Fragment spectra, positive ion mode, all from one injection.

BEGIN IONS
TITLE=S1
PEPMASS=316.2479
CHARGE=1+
253.0862 4
209.0597 6
189.1122 4
175.0966 14 C8H15O4+
150.0632 15
149.0599 100 C9H9O2+
129.0910 9 C7H13O2+
125.0961 6 C8H13O+
111.0805 8 C7H11O+
105.0336 20 C7H5O+
95.0856 4
93.0700 5 C7H9+
83.0857 11 C6H11+
59.0496 5 C3H7O+
END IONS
C17H34NO4+; most likely C17H30O4 as [M+NH4]+. No structure assigned. A better scan would help confirm this. Estimated probability 0.72. tR 190 s.

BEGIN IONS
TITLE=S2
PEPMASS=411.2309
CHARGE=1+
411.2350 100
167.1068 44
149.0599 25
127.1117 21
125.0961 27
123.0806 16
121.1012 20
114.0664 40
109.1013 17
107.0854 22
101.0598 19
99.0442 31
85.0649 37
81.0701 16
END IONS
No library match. Formula: undetermined. Small ions: 121.1012 C9H13+, 109.1013 C8H13+, 107.0854 C8H11+, 81.0701 C6H9+. tR 191 s.

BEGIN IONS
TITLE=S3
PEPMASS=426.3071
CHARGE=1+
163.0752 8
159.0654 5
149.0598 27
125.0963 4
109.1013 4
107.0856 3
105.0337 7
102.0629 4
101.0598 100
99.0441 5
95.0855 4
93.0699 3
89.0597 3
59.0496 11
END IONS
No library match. Tentative formulas, best first: C20H44NO8+ 0.31. Small ions: 59.0496 C3H7O+. tR 192 s.

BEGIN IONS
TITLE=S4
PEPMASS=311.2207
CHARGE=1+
293.2099 49 C18H29O3+
275.2003 20 C18H27O2+
166.9563 100
151.1118 17 C10H15O+
139.1117 18 C9H15O+
125.0961 18 C8H13O+
118.0321 47
116.0165 41
109.1012 17 C8H13+
100.0215 53
99.0805 22 C6H11O+
95.0855 20 C7H11+
71.0858 25 C5H11+
71.0130 17 C3H3O2+
END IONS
Tentative composition C18H31O4+. Estimated probability 0.59. tR 192 s.

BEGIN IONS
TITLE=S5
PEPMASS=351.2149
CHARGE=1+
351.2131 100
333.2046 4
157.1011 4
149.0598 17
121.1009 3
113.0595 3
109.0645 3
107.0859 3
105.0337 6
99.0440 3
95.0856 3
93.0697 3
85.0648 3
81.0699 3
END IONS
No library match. Tentative formulas, best first: C20H31O5+ 0.85. Assuming C20H31O5+: assigned ions: 333.2046 C20H29O4+, 157.1011 C12H13+, 149.0598 C9H9O2+, 121.1009 C9H13+, 113.0595 C6H9O2+, 109.0645 C7H9O+, 107.0859 C8H11+, 105.0337 C7H5O+, 99.0440 C5H7O2+, 95.0856 C7H11+, 93.0697 C7H9+, 85.0648 C5H9O+, 81.0699 C6H9+. Mass differences fit H2O to 333.2046. tR 192 s.

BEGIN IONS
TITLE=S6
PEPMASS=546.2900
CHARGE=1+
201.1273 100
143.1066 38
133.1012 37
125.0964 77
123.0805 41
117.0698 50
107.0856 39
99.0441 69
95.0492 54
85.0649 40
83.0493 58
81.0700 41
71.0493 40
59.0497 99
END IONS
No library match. Tentative formulas, best first: C26H44NO11+ 0.45. Small ions: 133.1012 C10H13+, 125.0964 C8H13O+, 117.0698 C9H9+, 107.0856 C8H11+, 83.0493 C5H7O+, 81.0700 C6H9+, 71.0493 C4H7O+, 59.0497 C3H7O+. tR 192 s.

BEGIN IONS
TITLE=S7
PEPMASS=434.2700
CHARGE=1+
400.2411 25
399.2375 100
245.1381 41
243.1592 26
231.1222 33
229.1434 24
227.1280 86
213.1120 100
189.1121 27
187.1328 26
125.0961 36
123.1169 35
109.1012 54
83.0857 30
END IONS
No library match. Formula: undetermined. Small ions: 123.1169 C9H15+, 109.1012 C8H13+, 83.0857 C6H11+. tR 192 s.

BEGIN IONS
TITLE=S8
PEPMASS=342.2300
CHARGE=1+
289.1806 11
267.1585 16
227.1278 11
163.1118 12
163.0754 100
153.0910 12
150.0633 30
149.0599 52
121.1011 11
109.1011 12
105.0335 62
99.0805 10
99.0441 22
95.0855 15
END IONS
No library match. Formula: undetermined. Small ions: 121.1011 C9H13+, 109.1011 C8H13+, 95.0855 C7H11+. tR 193 s.

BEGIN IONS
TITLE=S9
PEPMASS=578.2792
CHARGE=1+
261.1481 21 C16H21O3+
202.1307 14
201.1273 100 C14H17O+
183.1168 23 C14H15+
159.1169 33 C12H15+
157.1013 11 C12H13+
155.0855 11 C12H11+
147.0805 11 C10H11O+
144.0888 12
143.0855 96 C11H11+
131.0855 17 C10H11+
117.0699 20 C9H9+
95.0492 74 C6H7O+
81.0700 16 C6H9+
END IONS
C26H44NO13+; most likely C26H40O13 as [M+NH4]+. No structure assigned. Estimated probability 0.88. tR 193 s.

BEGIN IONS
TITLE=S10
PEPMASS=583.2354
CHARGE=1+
583.2349 71 precursor
523.2153 49 C24H36NaO11+
463.1944 36
403.1725 29 C20H28NaO7+
343.1518 19 C18H24NaO5+
201.1274 49 C14H17O+
183.1167 16 C14H15+
159.1169 22 C12H15+
143.0856 100 C11H11+
131.0857 17 C10H11+
130.0499 15
117.0698 26 C9H9+
95.0492 49 C6H7O+
83.0493 14 C5H7O+
END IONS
Tentative composition C26H40NaO13+. Estimated probability 0.74. tR 193 s.

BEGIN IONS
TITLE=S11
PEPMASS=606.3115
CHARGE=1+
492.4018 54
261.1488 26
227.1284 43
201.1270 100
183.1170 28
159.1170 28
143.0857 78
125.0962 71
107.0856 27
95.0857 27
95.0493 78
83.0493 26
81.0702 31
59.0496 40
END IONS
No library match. Tentative formulas, best first: C28H48NO13+ 0.53. If right, neutral C28H44O13, [M+NH4]+. Assuming C28H48NO13+: assigned ions: 261.1488 C16H21O3+, 227.1284 C12H19O4+, 201.1270 C14H17O+, 183.1170 C14H15+, 159.1170 C12H15+, 143.0857 C11H11+, 125.0962 C8H13O+, 107.0856 C8H11+, 95.0857 C7H11+, 95.0493 C6H7O+, 83.0493 C5H7O+, 81.0702 C6H9+, 59.0496 C3H7O+. tR 193 s.

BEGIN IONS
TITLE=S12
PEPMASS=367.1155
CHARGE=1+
367.1154 56 precursor
305.1739 4
275.1995 8
237.0520 8 C13H10NaO3+
181.9928 5
180.9897 100
162.9791 19
152.9948 23
149.0963 5 C10H13O+
149.0597 11 C9H9O2+
134.9838 4
107.0853 4 C8H11+
99.0441 12 C5H7O2+
81.0701 4 C6H9+
END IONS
Tentative composition C19H20NaO6+. A better scan would help confirm this. Estimated probability 0.66. tR 194 s.

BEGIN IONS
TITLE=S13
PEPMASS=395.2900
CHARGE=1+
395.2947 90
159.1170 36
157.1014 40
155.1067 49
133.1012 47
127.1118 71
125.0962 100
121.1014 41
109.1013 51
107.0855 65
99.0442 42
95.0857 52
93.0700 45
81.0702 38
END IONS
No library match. Formula: undetermined. Small ions: 159.1170 C12H15+, 157.1014 C12H13+, 133.1012 C10H13+, 121.1014 C9H13+, 109.1013 C8H13+, 107.0855 C8H11+, 95.0857 C7H11+, 93.0700 C7H9+, 81.0702 C6H9+. tR 194 s.

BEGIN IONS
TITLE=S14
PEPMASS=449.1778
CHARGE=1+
449.1783 100 precursor
333.0942 12 C15H18NaO7+
229.0683 10 C8H14NaO6+
227.1278 3 C12H19O4+
209.1174 3 C12H17O3+
149.0963 6 C10H13O+
149.0601 5 C9H9O2+
133.1013 6 C10H13+
133.0651 2 C9H9O+
131.0856 5 C10H11+
125.0959 4 C8H13O+
107.0857 3 C8H11+
105.0698 3 C8H9+
93.0699 3 C7H9+
END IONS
C21H30NaO9+; most likely C21H30O9 as [M+Na]+. No structure assigned. This ion alone may not settle the call. Estimated probability 0.71. tR 195 s.

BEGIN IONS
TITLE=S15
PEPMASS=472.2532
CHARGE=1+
163.0755 100 C10H11O2+
149.0600 95 C9H9O2+
133.1009 30 C10H13+
127.1119 25 C8H15O+
125.0964 45 C8H13O+
121.1016 30 C9H13+
109.1015 33 C8H13+
107.0856 45 C8H11+
105.0336 30 C7H5O+
99.0440 44 C5H7O2+
95.0854 27 C7H11+
93.0698 32 C7H9+
81.0701 28 C6H9+
59.0497 25 C3H7O+
END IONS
Tentative composition C21H39NNaO9+. This ion alone may not settle the call. Estimated probability 0.77. tR 195 s.

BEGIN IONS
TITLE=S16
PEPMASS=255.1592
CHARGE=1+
255.1588 11 precursor
196.1413 14
195.1380 100 C12H19O2+
191.1431 4 C13H19O+
167.1431 8 C11H19O+
151.1481 10 C11H19+
149.1326 10 C11H17+
139.0754 13 C8H11O2+
137.0961 7 C9H13O+
135.0804 4 C9H11O+
125.0962 5 C8H13O+
109.1012 17 C8H13+
95.0856 6 C7H11+
57.0704 9 C4H9+
END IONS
C14H23O4+; most likely C14H22O4 as [M+H]+. No structure assigned. Estimated probability 0.90. tR 195 s.

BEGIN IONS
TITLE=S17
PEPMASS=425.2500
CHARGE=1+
425.2518 100 precursor
355.2631 6
275.1277 14
227.1280 9 C12H19O4+
163.1113 8 C11H15O+
163.0757 8 C10H11O2+
159.0442 24 C10H7O2+
149.0600 9 C9H9O2+
125.0964 6 C8H13O+
107.0856 7 C8H11+
101.0598 11 C5H9O2+
99.0442 6 C5H7O2+
95.0856 7 C7H11+
81.0702 6 C6H9+
END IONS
Tentative composition C21H38NaO7+. A better scan would help confirm this. Estimated probability 0.73. tR 196 s.

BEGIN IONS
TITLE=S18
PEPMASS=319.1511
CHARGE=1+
319.1514 100 precursor
285.2054 2
283.1898 3
272.1644 7
202.0858 3
197.1149 11 C9H18NaO3+
141.0913 3 C8H13O2+
121.0649 6 C8H9O+
109.1013 3 C8H13+
107.0856 2 C8H11+
97.0648 2 C6H9O+
95.0856 3 C7H11+
91.0543 4 C7H7+
81.0701 2 C6H9+
END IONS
C16H24NaO5+; most likely C16H24O5 as [M+Na]+. No structure assigned. Estimated probability 0.88. tR 196 s.

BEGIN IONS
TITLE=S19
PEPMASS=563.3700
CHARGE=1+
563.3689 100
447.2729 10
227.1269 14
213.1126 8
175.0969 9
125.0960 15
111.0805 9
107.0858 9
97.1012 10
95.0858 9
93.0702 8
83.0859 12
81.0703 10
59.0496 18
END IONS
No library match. Tentative formulas, best first: C31H51N2O7+ 0.31. Small ions: 107.0858 C8H11+, 97.1012 C7H13+, 95.0858 C7H11+, 93.0702 C7H9+, 83.0859 C6H11+, 81.0703 C6H9+, 59.0496 C3H7O+. tR 199 s.

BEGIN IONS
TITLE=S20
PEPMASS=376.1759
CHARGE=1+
341.1966 17
193.0497 30 C10H9O4+
183.1016 84 C10H15O3+
167.1068 16 C10H15O2+
165.0911 26 C10H13O2+
165.0547 51 C9H9O3+
155.1069 23 C9H15O2+
149.0598 100 C9H9O2+
125.0961 30 C8H13O+
123.0804 16 C8H11O+
107.0857 19 C8H11+
105.0336 19 C7H5O+
95.0856 21 C7H11+
85.0650 15 C5H9O+
END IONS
Tentative composition C20H26NO6+. A better scan would help confirm this. Estimated probability 0.79. tR 200 s.

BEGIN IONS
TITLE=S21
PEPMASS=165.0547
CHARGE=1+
165.0548 100 precursor
124.0870 16
122.0318 4
121.0285 52 C7H5O2+
106.0369 3
105.0335 2 C7H5O+
END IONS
Tentative composition C9H9O3+. Estimated probability 0.67. tR 200 s.

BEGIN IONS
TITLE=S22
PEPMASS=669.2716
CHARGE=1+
669.2739 41 precursor
609.2518 34 C28H42NaO13+
549.2315 22
227.1438 67 C16H19O+
169.1013 100 C13H13+
143.0856 29 C11H11+
141.0698 34 C11H9+
117.0699 18 C9H9+
105.0700 22 C8H9+
95.0492 59 C6H7O+
91.0543 21 C7H7+
83.0493 25 C5H7O+
79.0545 19 C6H7+
67.0547 23 C5H7+
END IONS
C30H46NaO15+; most likely C30H46O15 as [M+Na]+. No structure assigned. This ion alone may not settle the call. Estimated probability 0.85. tR 200 s.

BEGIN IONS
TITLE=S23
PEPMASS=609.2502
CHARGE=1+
609.2498 100 precursor
550.2355 20
549.2292 59 C26H38NaO11+
489.2103 40
429.1884 25 C22H30NaO7+
227.1451 46
169.1012 34 C13H13+
143.0856 77 C11H11+
131.0854 25 C10H11+
129.0699 24 C10H9+
117.0701 23 C9H9+
105.0700 31 C8H9+
95.0493 24 C6H7O+
91.0542 21 C7H7+
END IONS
C28H42NaO13+; most likely C28H42O13 as [M+Na]+. No structure assigned. Estimated probability 0.83. tR 201 s.

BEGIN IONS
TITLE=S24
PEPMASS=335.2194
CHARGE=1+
335.2193 100 precursor
317.2089 5 C18H30NaO3+
280.2348 15
149.0596 4 C9H9O2+
125.0961 7 C8H13O+
109.1011 6 C8H13+
107.0855 5 C8H11+
95.0855 9 C7H11+
93.0700 5 C7H9+
85.0649 6 C5H9O+
81.0701 10 C6H9+
69.0702 5 C5H9+
67.0546 8 C5H7+
57.0704 8 C4H9+
END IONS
Tentative composition C18H32NaO4+. Estimated probability 0.90. tR 202 s.

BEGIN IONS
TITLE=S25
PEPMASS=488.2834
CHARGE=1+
454.2523 7
453.2481 26 C24H37O8+
283.1536 10 C15H23O5+
245.1382 27 C12H21O5+
228.1314 12
227.1279 100 C12H19O4+
189.1121 14 C9H17O4+
163.1118 22 C11H15O+
145.1011 5 C11H13+
135.1168 12 C10H15+
125.0961 16 C8H13O+
107.0855 7 C8H11+
97.1012 8 C7H13+
95.0856 6 C7H11+
END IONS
Tentative composition C24H42NO9+. This ion alone may not settle the call. Estimated probability 0.63. tR 202 s.

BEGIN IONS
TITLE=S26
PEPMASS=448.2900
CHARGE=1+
414.2569 16
413.2535 62 C22H37O7+
245.1381 42 C12H21O5+
243.1587 25 C13H23O4+
228.1311 11
227.1279 100 C12H19O4+
189.1121 32 C9H17O4+
187.1328 23 C10H19O3+
133.1011 12 C10H13+
133.0649 21 C9H9O+
125.0961 31 C8H13O+
123.1168 32 C9H15+
97.1012 18 C7H13+
81.0700 13 C6H9+
END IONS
Tentative composition C22H42NO8+. tR 202 s.

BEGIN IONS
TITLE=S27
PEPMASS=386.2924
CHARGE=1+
386.2904 100 precursor
183.1743 23 C12H23O+
165.1640 18 C12H21+
125.0960 7 C8H13O+
123.1169 13 C9H15+
109.1012 56 C8H13+
107.0856 7 C8H11+
97.1012 11 C7H13+
95.0856 63 C7H11+
85.0286 16 C4H5O2+
83.0857 22 C6H11+
81.0701 20 C6H9+
67.0547 12 C5H7+
60.0813 19 C3H10N+
END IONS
C21H40NO5+; most likely C21H39NO5 as [M+H]+. No structure assigned. Estimated probability 0.81. tR 203 s.

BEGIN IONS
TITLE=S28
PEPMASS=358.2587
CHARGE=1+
295.1898 91 C17H27O4+
209.1174 100
201.1484 27 C11H21O3+
183.1020 26 C10H15O3+
149.0599 46 C9H9O2+
125.0962 27 C8H13O+
123.0805 24 C8H11O+
121.1014 21 C9H13+
109.1013 24 C8H13+
107.0857 31 C8H11+
97.0648 38 C6H9O+
95.0857 31 C7H11+
93.0700 28 C7H9+
81.0700 32 C6H9+
END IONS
C19H36NO5+; most likely C19H32O5 as [M+NH4]+. No structure assigned. Estimated probability 0.81. tR 204 s.

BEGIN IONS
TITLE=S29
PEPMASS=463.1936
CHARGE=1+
463.1935 100 precursor
348.1145 3
347.1102 13 C16H20NaO7+
233.0787 5 C11H14NaO4+
201.1642 2 C15H21+
161.1324 2 C12H17+
149.0601 2 C9H9O2+
147.1168 3 C11H15+
135.1168 2 C10H15+
133.1008 2 C10H13+
126.0220 5
125.0960 3 C8H13O+
119.0856 2 C9H11+
81.0702 3 C6H9+
END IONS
Tentative composition C22H32NaO9+. Estimated probability 0.80. tR 204 s.

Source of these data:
Organism: Homo sapiens
Instrument: Q Exactive
Study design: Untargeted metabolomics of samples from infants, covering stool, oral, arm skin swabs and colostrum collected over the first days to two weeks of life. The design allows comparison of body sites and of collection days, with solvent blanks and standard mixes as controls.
Sample: method: C18 reverse phase, positive ESI, Q Exactive; time: day 1; extract: ethanol-water (9:1)
Repository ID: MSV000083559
